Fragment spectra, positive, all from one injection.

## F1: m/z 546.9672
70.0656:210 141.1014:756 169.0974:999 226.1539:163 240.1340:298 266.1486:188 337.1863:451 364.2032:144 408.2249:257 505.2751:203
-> Small ions: 70.0656 C4H8N+. Commonly read as 70.0656 (proline immonium), though other structures fit. tR 3.1 min.

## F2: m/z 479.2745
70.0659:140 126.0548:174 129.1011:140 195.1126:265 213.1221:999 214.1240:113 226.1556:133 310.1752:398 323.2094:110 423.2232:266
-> Candidate ion formulas, none certain: C25H39N2O7+, score 0.27. Small ions: 126.0548 C6H8NO2+. tR 3.1 min.

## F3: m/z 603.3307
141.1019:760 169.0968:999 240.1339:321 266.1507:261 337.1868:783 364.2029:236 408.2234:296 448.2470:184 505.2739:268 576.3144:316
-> Small ions: 141.1019 C7H13N2O+. tR 3.2 min.

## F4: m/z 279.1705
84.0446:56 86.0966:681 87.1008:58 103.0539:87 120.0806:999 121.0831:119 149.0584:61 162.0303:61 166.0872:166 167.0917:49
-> [M+H]+ of C15H22N2O3; a weak lead is H-Phe-Leu-OH, CC(C)CC(NC(=O)C(N)Cc1ccccc1)C(=O)O or something close to it. Likely class: Carboxylic acids and derivatives. Estimated probability 0.53. tR 3.3 min.
Assigned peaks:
- m/z 149.0584 C9H9O2+ loss of C6H14N2O
- m/z 120.0806 C8H10N+ loss of C7H13NO3
- m/z 103.0539 C8H7+ loss of C7H16N2O3
- m/z 86.0966 C5H12N+ loss of C10H11NO3
- m/z 84.0446 C4H6NO+ loss of C11H17NO2

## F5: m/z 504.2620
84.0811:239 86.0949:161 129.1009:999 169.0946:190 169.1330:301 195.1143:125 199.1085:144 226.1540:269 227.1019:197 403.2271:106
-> Small ions: 84.0811 C5H10N+. Commonly read as 84.0811 (lysine or pipecolate immonium), though other structures fit. tR 3.4 min.

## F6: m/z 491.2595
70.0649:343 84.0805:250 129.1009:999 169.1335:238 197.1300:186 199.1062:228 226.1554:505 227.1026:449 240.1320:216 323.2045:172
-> Small ions: 169.1335 C9H17N2O+, 84.0805 C5H10N+, 70.0649 C4H8N+. Commonly read as 84.0805 (lysine or pipecolate immonium), 70.0649 (proline immonium), though other structures fit. tR 3.5 min.

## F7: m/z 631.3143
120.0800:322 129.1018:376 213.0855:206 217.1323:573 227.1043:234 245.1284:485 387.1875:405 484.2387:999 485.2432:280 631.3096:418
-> Small ions: 120.0800 C8H10N+. Commonly read as 120.0800 (phenylalanine immonium), though other structures fit. tR 3.7 min.

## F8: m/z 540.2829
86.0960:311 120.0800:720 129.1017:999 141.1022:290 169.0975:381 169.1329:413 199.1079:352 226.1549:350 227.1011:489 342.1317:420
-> Small ions: 141.1022 C7H13N2O+, 120.0800 C8H10N+, 86.0960 C5H12N+. Commonly read as 120.0800 (phenylalanine immonium), 86.0960 (leucine or isoleucine immonium), though other structures fit. tR 3.7 min.

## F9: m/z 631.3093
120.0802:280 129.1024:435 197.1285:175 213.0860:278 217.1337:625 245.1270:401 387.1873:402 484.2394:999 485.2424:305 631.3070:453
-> Likely formula C30H42N6O9 ([M+H]+, ion C30H43N6O9+). Likely class: Polypeptides. This scan alone may not settle the call. Estimated probability 0.86. tR 3.7 min.
Ranked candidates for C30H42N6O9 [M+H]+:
- CC(C)C(NC(=O)C(CC(=O)O)NC(=O)C1CCCN1C(=O)C1CCCN1C(=O)C(N)Cc1ccccc1)C(=O)NCC(=O)O (in silico) 18%
- none of these 82%
Assigned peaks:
- m/z 631.3070 C30H43N6O9+ (precursor)
- m/z 484.2394 C21H34N5O8+ loss of C9H9NO
- m/z 245.1270 C14H17N2O2+
- m/z 217.1337 C13H17N2O+
- m/z 213.0860 C9H13N2O4+
- m/z 197.1285 C10H17N2O2+
- m/z 129.1024 C6H13N2O+
- m/z 120.0802 C8H10N+

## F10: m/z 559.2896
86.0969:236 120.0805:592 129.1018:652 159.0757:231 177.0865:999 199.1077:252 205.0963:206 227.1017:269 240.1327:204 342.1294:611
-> Small ions: 159.0757 C6H11N2O3+, 120.0805 C8H10N+, 86.0969 C5H12N+. Commonly read as 120.0805 (phenylalanine immonium), 86.0969 (leucine or isoleucine immonium), though other structures fit. tR 3.7 min.

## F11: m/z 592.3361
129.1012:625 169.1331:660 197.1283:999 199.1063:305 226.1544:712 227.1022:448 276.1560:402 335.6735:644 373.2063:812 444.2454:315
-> Small ions: 169.1331 C9H17N2O+. tR 3.8 min.

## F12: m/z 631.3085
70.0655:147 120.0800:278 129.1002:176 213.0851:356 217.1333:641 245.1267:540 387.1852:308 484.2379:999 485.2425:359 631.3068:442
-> Likely formula C30H42N6O9 ([M+H]+, ion C30H43N6O9+). Likely class: Polypeptides. This scan alone may not settle the call. Estimated probability 0.88. tR 3.9 min.
Ranked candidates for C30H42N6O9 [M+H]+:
- CC(C)C(NC(=O)C(CC(=O)O)NC(=O)C1CCCN1C(=O)C1CCCN1C(=O)C(N)Cc1ccccc1)C(=O)NCC(=O)O (in silico) 18%
- none of these 82%
Assigned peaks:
- m/z 631.3068 C30H43N6O9+ (precursor)
- m/z 484.2379 C21H34N5O8+ loss of C9H9NO
- m/z 387.1852 C16H27N4O7+
- m/z 245.1267 C14H17N2O2+
- m/z 217.1333 C13H17N2O+
- m/z 120.0800 C8H10N+
- m/z 70.0655 C4H8N+

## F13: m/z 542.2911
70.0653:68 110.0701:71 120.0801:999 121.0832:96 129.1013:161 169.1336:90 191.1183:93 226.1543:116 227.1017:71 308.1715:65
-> Small ions: 169.1336 C9H17N2O+, 120.0801 C8H10N+, 110.0701 C5H8N3+, 70.0653 C4H8N+. Commonly read as 120.0801 (phenylalanine immonium), though other structures fit. tR 3.9 min.

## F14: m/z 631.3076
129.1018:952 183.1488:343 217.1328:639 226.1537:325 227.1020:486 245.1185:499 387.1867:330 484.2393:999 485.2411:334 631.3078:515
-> Likely formula C30H42N6O9 ([M+H]+, ion C30H43N6O9+). Likely class: Polypeptides. This scan alone may not settle the call. Estimated probability 0.87. tR 3.9 min.
Ranked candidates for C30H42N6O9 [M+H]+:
- CC(C)C(NC(=O)C(CC(=O)O)NC(=O)C1CCCN1C(=O)C1CCCN1C(=O)C(N)Cc1ccccc1)C(=O)NCC(=O)O (in silico) 18%
- none of these 82%
Assigned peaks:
- m/z 631.3078 C30H43N6O9+ (precursor)
- m/z 484.2393 C21H34N5O8+ loss of C9H9NO
- m/z 387.1867 C16H27N4O7+
- m/z 226.1537 C11H20N3O2+
- m/z 217.1328 C13H17N2O+
- m/z 183.1488 C10H19N2O+
- m/z 129.1018 C6H13N2O+

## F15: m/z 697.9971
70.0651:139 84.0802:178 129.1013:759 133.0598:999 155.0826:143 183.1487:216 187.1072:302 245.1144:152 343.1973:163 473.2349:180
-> Small ions: 84.0802 C5H10N+, 70.0651 C4H8N+. Commonly read as 84.0802 (lysine or pipecolate immonium), though other structures fit. tR 4.1 min.

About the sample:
Source given for the study: food metagenome
Acquired on: maXis
Study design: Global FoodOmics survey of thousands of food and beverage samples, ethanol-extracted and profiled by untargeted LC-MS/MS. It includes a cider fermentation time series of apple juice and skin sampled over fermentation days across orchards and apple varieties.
Run details: extract: ethanol-water; method: C18 reverse phase, positive ESI, maXis Impact HD; material: food
Dataset: GFOP - Food - Plate1-26;28
Tags: Food, Global FoodOmics, GFOP, Beverage
